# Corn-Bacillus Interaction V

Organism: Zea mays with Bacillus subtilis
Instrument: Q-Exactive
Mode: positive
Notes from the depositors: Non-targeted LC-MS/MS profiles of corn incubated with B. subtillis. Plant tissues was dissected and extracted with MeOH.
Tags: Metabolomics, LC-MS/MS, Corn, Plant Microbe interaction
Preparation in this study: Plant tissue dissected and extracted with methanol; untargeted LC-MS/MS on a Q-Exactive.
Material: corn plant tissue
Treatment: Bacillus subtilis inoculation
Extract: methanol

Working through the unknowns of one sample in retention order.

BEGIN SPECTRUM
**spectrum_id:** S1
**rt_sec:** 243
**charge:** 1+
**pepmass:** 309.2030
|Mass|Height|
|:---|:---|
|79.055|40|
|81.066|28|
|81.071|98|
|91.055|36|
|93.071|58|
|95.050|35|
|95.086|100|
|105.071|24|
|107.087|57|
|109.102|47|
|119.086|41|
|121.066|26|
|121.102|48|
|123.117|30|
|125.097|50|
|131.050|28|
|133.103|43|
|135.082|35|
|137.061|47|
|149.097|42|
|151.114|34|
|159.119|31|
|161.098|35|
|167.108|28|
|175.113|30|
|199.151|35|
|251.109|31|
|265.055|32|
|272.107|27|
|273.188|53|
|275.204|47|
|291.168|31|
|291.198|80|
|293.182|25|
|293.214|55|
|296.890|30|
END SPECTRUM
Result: Low-mass fragments fit 149.097 C10H13O+, 125.097 C8H13O+, 123.117 C9H15+, 109.102 C8H13+, 107.087 C8H11+, 105.071 C8H9+, 95.086 C7H11+, 93.071 C7H9+, 91.055 C7H7+, 81.071 C6H9+, 79.055 C6H7+.

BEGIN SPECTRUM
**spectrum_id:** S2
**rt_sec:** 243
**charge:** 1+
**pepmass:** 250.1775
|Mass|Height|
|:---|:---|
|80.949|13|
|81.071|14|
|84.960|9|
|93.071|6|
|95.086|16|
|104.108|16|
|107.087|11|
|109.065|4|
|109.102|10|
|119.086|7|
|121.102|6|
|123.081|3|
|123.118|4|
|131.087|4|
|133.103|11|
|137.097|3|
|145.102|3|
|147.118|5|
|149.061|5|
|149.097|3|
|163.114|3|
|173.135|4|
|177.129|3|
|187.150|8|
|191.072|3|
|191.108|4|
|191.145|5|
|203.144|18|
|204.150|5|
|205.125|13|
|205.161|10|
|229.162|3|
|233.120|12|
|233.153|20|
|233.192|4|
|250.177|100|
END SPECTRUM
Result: Composition C13H25NNaO2+; not identified further. This ion alone may not settle the call.

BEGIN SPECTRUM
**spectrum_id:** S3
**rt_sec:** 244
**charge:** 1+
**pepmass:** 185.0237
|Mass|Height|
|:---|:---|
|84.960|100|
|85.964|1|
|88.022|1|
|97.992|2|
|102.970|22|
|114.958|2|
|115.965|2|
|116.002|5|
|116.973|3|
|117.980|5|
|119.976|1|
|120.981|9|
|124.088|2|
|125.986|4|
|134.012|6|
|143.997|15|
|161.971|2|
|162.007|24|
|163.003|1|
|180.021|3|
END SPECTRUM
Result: Reads as calcium adduct ion (CaC5H9N2O3+). Confidence 0.93.

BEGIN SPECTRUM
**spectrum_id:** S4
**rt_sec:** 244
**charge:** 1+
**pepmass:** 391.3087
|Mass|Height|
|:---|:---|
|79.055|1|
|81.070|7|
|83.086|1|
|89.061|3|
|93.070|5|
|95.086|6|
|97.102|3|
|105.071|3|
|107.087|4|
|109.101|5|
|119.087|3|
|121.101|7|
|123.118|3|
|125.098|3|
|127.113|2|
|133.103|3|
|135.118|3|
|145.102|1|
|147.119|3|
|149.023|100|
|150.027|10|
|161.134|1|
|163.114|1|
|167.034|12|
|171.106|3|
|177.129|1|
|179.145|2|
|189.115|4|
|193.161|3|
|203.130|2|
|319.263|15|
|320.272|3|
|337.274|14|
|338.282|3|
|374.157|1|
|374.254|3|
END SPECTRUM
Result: Low-mass fragments fit 121.101 C9H13+, 95.086 C7H11+, 81.070 C6H9+.

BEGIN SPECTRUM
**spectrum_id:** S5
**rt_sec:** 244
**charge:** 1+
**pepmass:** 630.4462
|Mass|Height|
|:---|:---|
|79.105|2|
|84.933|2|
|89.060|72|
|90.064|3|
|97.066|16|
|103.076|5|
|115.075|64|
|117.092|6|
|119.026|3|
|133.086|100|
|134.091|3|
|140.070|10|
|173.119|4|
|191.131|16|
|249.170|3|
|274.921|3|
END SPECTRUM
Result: Low-mass fragments fit 117.092 C6H13O2+, 97.066 C6H9O+, 89.060 C4H9O2+. Candidate ion formulas, none certain: C32H66NNaO7P+ 0.19.

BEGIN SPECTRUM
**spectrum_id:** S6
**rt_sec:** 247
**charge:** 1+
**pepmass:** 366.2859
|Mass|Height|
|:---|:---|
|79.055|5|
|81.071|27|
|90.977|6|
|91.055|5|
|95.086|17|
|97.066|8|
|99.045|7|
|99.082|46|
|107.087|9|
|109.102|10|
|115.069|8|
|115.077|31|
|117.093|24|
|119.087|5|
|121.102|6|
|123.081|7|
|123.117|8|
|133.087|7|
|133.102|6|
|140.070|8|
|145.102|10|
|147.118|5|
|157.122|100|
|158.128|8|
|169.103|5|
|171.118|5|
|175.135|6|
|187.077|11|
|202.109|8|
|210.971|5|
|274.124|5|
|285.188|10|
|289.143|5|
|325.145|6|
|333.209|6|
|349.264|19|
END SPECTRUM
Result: Ion formula probably C18H40NO6+. Confidence 0.69.
Peak formulas, by exact mass: 171.118 C13H15+; 157.122 C9H17O2+; 147.118 C11H15+; 145.102 C11H13+; 133.102 C10H13+; 123.117 C9H15+; 123.081 C8H11O+; 121.102 C9H13+; 115.077 C6H11O2+; 109.102 C8H13+; 107.087 C8H11+; 99.082 C6H11O+; 99.045 C5H7O2+; 97.066 C6H9O+; 95.086 C7H11+; 91.055 C7H7+; 81.071 C6H9+; 79.055 C6H7+
Ranked candidates for C18H36O6 [M+NH4]+: C=CCOCC(C)OCC(C)OCC(C)OCC(C)OCC(C)O (0.51); something else (0.49)

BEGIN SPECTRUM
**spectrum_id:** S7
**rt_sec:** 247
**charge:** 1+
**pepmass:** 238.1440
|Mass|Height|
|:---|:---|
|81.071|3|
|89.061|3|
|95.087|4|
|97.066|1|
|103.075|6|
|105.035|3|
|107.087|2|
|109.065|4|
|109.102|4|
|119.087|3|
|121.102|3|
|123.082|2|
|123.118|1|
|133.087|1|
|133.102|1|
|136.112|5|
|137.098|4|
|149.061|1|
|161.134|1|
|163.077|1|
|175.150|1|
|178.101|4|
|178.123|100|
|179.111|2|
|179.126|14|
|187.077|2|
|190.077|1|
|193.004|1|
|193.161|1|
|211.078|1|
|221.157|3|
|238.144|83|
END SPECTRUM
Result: Likely formula C13H19NO3 ([M+H]+, ion C13H20NO3+). Confidence 0.75.
Peak formulas, by exact mass: 238.144 precursor; 178.123 C11H16NO+; 136.112 C9H14N+; 109.065 C7H9O+; 103.075 C5H11O2+

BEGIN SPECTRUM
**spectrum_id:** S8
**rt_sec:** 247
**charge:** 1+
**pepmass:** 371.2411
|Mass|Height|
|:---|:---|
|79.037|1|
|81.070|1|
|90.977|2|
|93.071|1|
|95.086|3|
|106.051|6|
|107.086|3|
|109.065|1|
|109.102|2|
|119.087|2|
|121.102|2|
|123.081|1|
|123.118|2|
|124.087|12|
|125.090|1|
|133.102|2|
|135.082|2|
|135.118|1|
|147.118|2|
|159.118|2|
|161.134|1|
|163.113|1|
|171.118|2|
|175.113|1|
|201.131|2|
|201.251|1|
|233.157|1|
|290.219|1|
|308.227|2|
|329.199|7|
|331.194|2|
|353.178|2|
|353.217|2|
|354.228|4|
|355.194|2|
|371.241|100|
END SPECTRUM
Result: Ion formula probably C18H36NaO6+. This ion alone may not settle the call.
